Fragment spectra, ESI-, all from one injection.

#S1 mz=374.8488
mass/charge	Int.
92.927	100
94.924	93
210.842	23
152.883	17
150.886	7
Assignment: Likely inorganic or metal-containing ion. (p = 0.80). Eluted at 17 s.

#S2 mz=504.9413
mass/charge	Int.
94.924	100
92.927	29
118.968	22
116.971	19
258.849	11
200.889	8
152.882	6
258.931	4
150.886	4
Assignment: Likely inorganic or metal-containing ion. (p = 0.80). Eluted at 18 s.

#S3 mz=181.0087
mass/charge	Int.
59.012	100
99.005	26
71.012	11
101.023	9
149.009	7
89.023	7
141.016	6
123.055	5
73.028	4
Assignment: Likely salt cluster ion: C4H7O5Na2-. (p = 0.97). Eluted at 23 s.

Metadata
Species: Homo sapiens
Mass spectrometer: Thermo Scientific Q Exactive Orbitrap
Sample metadata: method: lipidomics negative mode; clinical group: secondary progressive multiple sclerosis; treatment: intracerebroventricular transplantation of allogeneic neural stem cells; material: cerebrospinal fluid; time: run-in end (before transplantation); time group: REND
Title: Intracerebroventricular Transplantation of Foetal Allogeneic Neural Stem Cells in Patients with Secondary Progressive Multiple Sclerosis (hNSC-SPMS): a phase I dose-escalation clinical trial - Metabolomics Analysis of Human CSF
